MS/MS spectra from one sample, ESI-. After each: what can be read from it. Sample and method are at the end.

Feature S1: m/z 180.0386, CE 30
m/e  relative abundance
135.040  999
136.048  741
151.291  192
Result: Ion formula probably C9H7O4-. What was isolated is the M+1 isotope of that ion. Elutes at 169 s.

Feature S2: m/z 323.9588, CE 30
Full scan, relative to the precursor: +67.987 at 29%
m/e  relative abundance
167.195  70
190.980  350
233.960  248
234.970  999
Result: Likely inorganic or metal-containing ion. (p = 0.80). Elutes at 173 s.

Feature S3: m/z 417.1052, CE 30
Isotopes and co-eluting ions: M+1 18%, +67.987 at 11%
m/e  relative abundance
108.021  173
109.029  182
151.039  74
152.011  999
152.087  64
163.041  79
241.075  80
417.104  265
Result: Tentatively O=C(O)c1cc(OC2OCC(O)C(O)C2OC2OCC(O)(CO)C2O)ccc1O or a related isomer (C17H22O12, [M-H]-). (p = 0.52). Elutes at 171 s.
Candidates for C17H22O12 [M-H]-, with the chance of each: O=C(O)c1cc(OC2OCC(O)C(O)C2OC2OCC(O)(CO)C2O)ccc1O 0.30; none of these 0.70
Fragment ions: 417.104 C17H21O12- precursor; 152.011 C7H4O4-•; 109.029 C6H5O2-; 108.021 C6H4O2-•

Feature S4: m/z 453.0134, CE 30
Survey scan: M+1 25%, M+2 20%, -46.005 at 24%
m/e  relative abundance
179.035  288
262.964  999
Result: Likely inorganic or metal-containing ion. A better scan would help confirm this. (p = 0.78). Elutes at 183 s.

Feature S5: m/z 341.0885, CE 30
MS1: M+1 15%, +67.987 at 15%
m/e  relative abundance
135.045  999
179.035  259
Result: Likely Caffeic acid 3-glucoside, O=C(O)C=Cc1ccc(O)c(OC2OC(CO)C(O)C(O)C2O)c1 or a close isomer (C15H18O9, [M-H]-). (p = 0.87). Elutes at 177 s.
Candidates for C15H18O9 [M-H]-, with the chance of each: Glucocaffeic acid, O=C(O)C=Cc1ccc(OC2OC(CO)C(O)C(O)C2O)c(O)c1 0.10; Caffeic acid hexoside, O=C(C=Cc1ccc(O)c(O)c1)OC1OC(CO)C(O)C(O)C1O 0.10; Caffeic acid 3-glucoside, O=C(O)C=Cc1ccc(O)c(OC2OC(CO)C(O)C(O)C2O)c1 0.06; none of these 0.74
Fragment ions: 179.035 C9H7O4-; 135.045 C8H7O2-

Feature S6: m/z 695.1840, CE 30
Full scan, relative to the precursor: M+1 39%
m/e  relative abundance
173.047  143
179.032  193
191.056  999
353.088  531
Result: Ion C31H35O18-, likely [M-H]- of C31H36O18; structure open. (p = 0.78). Elutes at 179 s.
Fragment ions: 353.088 C16H17O9-; 191.056 C7H11O6-

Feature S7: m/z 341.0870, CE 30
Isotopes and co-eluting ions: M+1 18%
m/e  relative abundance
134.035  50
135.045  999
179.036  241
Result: Likely Caffeic acid 3-glucoside, O=C(O)C=Cc1ccc(O)c(OC2OC(CO)C(O)C(O)C2O)c1 or a close isomer (C15H18O9, [M-H]-). (p = 0.87). Elutes at 188 s.
Candidates for C15H18O9 [M-H]-, with the chance of each: Glucocaffeic acid, O=C(O)C=Cc1ccc(OC2OC(CO)C(O)C(O)C2O)c(O)c1 0.10; Caffeic acid hexoside, O=C(C=Cc1ccc(O)c(O)c1)OC1OC(CO)C(O)C(O)C1O 0.10; Caffeic acid 3-glucoside, O=C(O)C=Cc1ccc(O)c(OC2OC(CO)C(O)C(O)C2O)c1 0.06; none of these 0.74
Fragment ions: 179.036 C9H7O4-; 135.045 C8H7O2-

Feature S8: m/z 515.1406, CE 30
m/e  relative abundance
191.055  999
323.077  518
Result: Ion formula probably C22H27O14-. (p = 0.79). Elutes at 172 s.
Fragment ions: 323.077 C15H15O8-; 191.055 C7H11O6-

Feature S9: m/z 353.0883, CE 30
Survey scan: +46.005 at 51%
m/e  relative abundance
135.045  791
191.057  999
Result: Likely Chlorogenic Acid, O=C(C=Cc1ccc(O)c(O)c1)OC1CC(O)(C(=O)O)CC(O)C1O (C16H18O9, [M-H]-). (p = 0.84). Elutes at 166 s.
Candidates for C16H18O9 [M-H]-, with the chance of each: Chlorogenic Acid, O=C(C=Cc1ccc(O)c(O)c1)OC1CC(O)(C(=O)O)CC(O)C1O 0.84; Cryptochlorogenic acid, O=C(C=Cc1ccc(O)c(O)c1)OC1C(O)CC(O)(C(=O)O)CC1O 0.04; none of these 0.12
Fragment ions: 191.057 C7H11O6- quinate; 135.045 C8H7O2-

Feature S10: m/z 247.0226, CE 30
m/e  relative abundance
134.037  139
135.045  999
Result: Ion C10H8NaO6-, likely [M-H+HCOONa]- of C9H8O4; structure open. Another ion of the same compound would help confirm this. (p = 0.91). Elutes at 171 s.
Fragment ions: 135.045 C8H7O2-; 134.037 C8H6O2-•

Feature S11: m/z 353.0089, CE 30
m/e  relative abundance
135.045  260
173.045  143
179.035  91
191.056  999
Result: Likely multiply charged ion. Another ion of the same compound would help confirm this. (p = 0.90) The spectrum may be mixed. Elutes at 189 s.

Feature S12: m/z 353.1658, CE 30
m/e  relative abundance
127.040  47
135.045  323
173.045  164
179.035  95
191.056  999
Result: Formula candidates: C15H29O7S- (score 0.32, explains 100%). The spectrum may be mixed. Elutes at 192 s.

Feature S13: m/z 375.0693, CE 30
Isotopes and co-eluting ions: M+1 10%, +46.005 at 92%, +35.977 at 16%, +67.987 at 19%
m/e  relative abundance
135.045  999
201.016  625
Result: Likely Chlorogenic Acid, O=C(C=Cc1ccc(O)c(O)c1)OC1CC(O)(C(=O)O)CC(O)C1O or a close isomer (C16H18O9, [M+Na-2H]-). Another ion of the same compound would help confirm this. (p = 0.72). Elutes at 176 s.
Fragment ions: 201.016 C9H6NaO4-; 135.045 C8H7O2-

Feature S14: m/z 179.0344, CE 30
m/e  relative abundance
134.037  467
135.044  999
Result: Likely Caffeic acid, O=C(O)C=Cc1ccc(O)c(O)c1 (C9H8O4, [M-H]-). (p = 0.73). Elutes at 168 s.
Candidates for C9H8O4 [M-H]-, with the chance of each: Caffeic acid, O=C(O)C=Cc1ccc(O)c(O)c1 0.73; none of these 0.27
Fragment ions: 135.044 C8H7O2- (loss of CO2); 134.037 C8H6O2-•

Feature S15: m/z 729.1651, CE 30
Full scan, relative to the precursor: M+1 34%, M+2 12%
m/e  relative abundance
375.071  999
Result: Composition C32H34NaO18-; not identified further. Another ion of the same compound would help confirm this. (p = 0.91). Elutes at 177 s.

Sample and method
Source: Ipomoea batatas
Acquired on: Shimadzu LCMS-9030
Extract: 80% methanol
Method: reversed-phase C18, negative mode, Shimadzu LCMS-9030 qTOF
Material: leaves
Strain: Atacama
Run details: sample source: leaves Biological Replication
Title: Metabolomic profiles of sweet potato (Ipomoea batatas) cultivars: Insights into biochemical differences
